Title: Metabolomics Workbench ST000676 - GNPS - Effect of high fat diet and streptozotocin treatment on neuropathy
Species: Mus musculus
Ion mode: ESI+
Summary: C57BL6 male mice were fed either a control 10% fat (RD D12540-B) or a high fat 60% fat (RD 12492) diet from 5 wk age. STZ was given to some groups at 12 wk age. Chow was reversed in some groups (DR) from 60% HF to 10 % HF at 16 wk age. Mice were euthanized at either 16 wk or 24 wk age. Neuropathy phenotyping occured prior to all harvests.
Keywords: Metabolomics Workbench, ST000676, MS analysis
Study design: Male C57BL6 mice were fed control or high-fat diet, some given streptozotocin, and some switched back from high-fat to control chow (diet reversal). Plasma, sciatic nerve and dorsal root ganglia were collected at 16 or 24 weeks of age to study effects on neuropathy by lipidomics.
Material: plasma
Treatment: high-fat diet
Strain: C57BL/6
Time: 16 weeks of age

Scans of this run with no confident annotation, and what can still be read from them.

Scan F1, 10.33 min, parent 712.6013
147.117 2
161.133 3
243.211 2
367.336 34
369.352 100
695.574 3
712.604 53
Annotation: Best ion formula, uncertain: C49H78NO2+. Estimated probability 0.62.
Fragment ions: m/z 712.604 C49H78NO2+ precursor; m/z 369.352 C27H45+; m/z 367.336 C27H43+

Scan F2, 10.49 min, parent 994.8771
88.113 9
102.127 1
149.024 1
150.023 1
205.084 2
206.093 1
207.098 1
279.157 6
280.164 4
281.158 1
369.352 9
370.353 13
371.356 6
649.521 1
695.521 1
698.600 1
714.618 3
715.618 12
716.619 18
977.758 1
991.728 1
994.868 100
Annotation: By mass alone: 102.127 C6H16N+, 88.113 C5H14N+.

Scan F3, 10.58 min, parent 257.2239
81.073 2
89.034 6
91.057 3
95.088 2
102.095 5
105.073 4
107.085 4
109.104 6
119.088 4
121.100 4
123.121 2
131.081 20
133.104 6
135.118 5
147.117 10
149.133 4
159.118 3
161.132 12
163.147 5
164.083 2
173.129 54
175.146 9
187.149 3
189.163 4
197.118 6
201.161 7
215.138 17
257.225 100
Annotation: Losses from the precursor: C4H8 to 201.161. By mass alone: 149.133 C11H17+, 135.118 C10H15+.

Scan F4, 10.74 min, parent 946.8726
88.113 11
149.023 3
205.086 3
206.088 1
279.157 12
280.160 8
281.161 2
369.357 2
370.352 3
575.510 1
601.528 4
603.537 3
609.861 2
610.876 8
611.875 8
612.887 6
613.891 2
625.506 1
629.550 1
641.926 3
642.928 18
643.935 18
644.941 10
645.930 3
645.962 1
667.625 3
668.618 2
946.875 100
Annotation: Best ion formula, uncertain: C60H116NO6+. This scan alone may not settle the call.

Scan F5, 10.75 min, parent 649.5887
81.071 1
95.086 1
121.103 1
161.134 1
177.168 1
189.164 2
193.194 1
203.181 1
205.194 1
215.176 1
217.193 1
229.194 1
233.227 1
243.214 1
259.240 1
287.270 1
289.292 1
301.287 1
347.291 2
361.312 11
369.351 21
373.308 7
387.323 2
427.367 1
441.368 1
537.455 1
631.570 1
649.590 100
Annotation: A weak lead: CE 18:2, C45H76O2, [M+H]+. Estimated probability 0.55.
Fragment ions: m/z 649.590 C45H77O2+ precursor; m/z 387.323 C26H43O2+; m/z 373.308 C25H41O2+; m/z 369.351 C27H45+; m/z 361.312 C24H41O2+; m/z 301.287 C22H37+; m/z 259.240 C19H31+; m/z 229.194 C17H25+; m/z 203.181 C15H23+; m/z 189.164 C14H21+; m/z 161.134 C12H17+; m/z 95.086 C7H11+; m/z 81.071 C6H9+

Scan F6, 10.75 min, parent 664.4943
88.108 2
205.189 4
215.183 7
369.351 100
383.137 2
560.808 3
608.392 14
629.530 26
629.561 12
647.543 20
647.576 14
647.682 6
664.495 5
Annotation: Best ion formula, uncertain: C39H70NO5S+. This scan alone may not settle the call. Estimated probability 0.73.
Fragment ions: m/z 664.495 C39H70NO5S+ precursor; m/z 369.351 C27H45+; m/z 215.183 C13H27S+

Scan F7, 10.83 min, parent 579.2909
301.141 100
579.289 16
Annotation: Best ion formula, uncertain: C32H44NaO8+. This scan alone may not settle the call. Estimated probability 0.87.
Fragment ions: m/z 579.289 C32H44NaO8+ precursor; m/z 301.141 C16H22NaO4+

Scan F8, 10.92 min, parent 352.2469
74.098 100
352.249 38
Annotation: Best ion formula, uncertain: C20H34NO4+. This scan alone may not settle the call.
